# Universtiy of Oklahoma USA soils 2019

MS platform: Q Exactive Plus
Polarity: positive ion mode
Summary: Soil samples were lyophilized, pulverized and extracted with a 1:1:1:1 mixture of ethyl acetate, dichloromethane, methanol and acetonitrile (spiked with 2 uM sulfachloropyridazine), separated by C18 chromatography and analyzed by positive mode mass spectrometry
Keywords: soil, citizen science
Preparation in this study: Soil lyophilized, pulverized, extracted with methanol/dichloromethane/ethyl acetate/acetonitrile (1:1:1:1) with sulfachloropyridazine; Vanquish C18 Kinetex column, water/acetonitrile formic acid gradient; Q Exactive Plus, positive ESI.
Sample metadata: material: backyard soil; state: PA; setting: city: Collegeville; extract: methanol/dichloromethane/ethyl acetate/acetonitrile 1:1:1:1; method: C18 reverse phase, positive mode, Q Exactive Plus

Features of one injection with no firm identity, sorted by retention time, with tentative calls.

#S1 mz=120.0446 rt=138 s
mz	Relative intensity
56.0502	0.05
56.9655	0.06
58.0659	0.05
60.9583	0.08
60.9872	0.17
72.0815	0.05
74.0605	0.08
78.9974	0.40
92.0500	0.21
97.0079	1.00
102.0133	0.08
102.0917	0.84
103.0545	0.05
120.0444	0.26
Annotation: Tentative composition C7H6NO+. The call may need more than this one scan.

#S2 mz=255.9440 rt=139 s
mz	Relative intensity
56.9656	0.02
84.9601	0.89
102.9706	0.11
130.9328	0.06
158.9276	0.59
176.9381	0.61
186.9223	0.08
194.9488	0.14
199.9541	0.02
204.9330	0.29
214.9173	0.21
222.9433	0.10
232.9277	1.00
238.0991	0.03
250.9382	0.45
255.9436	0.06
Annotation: Reads as inorganic or metal-containing ion. (p = 0.80)

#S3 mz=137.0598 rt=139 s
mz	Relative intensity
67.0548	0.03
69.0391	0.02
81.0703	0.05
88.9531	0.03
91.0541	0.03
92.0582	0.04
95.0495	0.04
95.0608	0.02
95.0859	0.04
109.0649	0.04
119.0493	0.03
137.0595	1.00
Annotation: Tentatively Phenylacetic acid, O=C(O)Cc1ccccc1 (C8H8O2, [M+H]+). (p = 0.52).
Chance of each structure for C8H8O2 [M+H]+: Phenylacetic acid, O=C(O)Cc1ccccc1: 0.52; 3-(5-Methyl-2-furyl)prop-2-enal, Cc1ccc(C=CC=O)o1: 0.05; 2,3,6,6a-tetrahydropentalene-1,5-dione, O=C1C=C2CCC(=O)C2C1: 0.04; not listed: 0.39
Peak assignments: 67.0548 = C5H7+ (C3H2O2 lost); 81.0703 = C6H9+ (C2O2 lost); 91.0541 = C7H7+ (CH2O2 lost); 95.0495 = C6H7O+ (C2H2O lost); 109.0649 = C7H9O+ (CO lost); 119.0493 = C8H7O+ (H2O lost); 137.0595 = C8H9O2+ precursor

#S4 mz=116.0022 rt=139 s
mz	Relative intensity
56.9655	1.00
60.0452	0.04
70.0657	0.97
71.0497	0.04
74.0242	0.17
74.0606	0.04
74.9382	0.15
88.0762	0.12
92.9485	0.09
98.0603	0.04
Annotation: No formula scored well. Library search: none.

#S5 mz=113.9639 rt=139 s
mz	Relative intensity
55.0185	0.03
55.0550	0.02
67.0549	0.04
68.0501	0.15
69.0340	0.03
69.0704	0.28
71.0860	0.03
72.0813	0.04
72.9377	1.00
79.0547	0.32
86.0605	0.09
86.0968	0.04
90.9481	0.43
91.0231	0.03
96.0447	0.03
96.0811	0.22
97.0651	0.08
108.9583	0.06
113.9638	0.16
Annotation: Probably not a sample metabolite as such: iron adduct ion, FeC2H4NO+. (p = 0.97)

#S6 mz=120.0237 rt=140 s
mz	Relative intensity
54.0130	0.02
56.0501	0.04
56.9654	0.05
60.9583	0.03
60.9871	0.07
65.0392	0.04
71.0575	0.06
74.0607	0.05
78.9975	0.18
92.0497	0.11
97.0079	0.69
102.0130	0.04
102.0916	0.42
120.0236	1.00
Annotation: Small ions: 56.0501 C3H6N+. No formula scored well. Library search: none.

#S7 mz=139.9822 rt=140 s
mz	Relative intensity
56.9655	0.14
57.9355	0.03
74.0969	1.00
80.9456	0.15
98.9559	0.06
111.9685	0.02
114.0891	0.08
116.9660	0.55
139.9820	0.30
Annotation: Reads as inorganic or metal-containing ion. (p = 0.80)

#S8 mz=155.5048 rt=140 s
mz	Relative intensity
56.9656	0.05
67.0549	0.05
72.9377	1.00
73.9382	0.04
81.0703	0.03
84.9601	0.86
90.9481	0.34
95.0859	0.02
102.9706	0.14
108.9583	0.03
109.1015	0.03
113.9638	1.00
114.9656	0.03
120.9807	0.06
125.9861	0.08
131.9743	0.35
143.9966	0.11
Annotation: Reads as inorganic or metal-containing ion. (p = 0.80)

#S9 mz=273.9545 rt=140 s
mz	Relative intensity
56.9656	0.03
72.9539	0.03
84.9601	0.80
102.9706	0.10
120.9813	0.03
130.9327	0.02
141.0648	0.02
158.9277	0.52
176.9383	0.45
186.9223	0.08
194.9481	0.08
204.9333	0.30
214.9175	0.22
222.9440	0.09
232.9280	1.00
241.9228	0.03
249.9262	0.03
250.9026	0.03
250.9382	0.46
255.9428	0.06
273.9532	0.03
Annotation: Reads as inorganic or metal-containing ion. (p = 0.80)

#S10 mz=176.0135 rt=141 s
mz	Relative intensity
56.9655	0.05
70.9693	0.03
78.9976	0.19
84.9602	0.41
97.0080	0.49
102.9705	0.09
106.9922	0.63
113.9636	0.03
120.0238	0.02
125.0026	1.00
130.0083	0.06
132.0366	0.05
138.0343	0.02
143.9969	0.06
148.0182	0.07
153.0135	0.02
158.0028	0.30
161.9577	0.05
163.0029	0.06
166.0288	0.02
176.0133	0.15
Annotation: Probably not a sample metabolite as such: calcium adduct ion, CaC6H6N3O+. (p = 0.90)

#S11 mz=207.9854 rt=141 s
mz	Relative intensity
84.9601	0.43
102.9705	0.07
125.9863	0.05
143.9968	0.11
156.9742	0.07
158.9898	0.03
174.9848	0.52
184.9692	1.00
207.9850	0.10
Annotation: Reads as inorganic or metal-containing ion. (p = 0.80)

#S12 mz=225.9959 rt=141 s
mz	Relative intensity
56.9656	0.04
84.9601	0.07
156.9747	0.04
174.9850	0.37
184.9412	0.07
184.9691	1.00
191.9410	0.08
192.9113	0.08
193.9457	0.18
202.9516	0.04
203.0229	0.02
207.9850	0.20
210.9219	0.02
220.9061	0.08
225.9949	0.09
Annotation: Reads as inorganic or metal-containing ion. (p = 0.80)

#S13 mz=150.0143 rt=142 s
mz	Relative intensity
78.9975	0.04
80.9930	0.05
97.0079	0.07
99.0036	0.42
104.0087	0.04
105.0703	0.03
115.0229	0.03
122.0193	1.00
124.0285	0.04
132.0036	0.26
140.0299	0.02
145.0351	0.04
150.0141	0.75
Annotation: Mass differences fit H2O to 132.0036, CO to 122.0193. No formula scored well. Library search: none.

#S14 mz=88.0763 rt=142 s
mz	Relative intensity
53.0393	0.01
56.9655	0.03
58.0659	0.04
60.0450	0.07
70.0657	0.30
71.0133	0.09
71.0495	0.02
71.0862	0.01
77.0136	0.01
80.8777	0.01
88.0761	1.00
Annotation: Ion C4H10NO+, likely [M+H]+ of C4H9NO; structure open. (p = 0.90).
Chance of each structure for C4H9NO [M+H]+: N-ethylacetamide, CCNC(C)=O: 0.43; 3-methylazetidin-2-ol, CC1CNC1O: 0.06; 1-methylazetidin-2-ol, CN1CCC1O: 0.06; 2-methylazetidin-2-ol, CC1(O)CCN1: 0.04; not listed: 0.41
Peak assignments: 58.0659 = C3H8N+ (CH2O lost); 60.0450 = C2H6NO+ (C2H4 lost); 70.0657 = C4H8N+ (H2O lost); 71.0495 = C4H7O+ (NH3 lost); 88.0761 = C4H10NO+ precursor

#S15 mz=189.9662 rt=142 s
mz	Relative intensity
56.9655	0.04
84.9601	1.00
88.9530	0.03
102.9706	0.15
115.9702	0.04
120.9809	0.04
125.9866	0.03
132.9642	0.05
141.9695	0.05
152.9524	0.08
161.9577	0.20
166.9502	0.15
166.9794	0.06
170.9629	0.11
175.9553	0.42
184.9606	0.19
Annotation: Reads as inorganic or metal-containing ion. (p = 0.80)
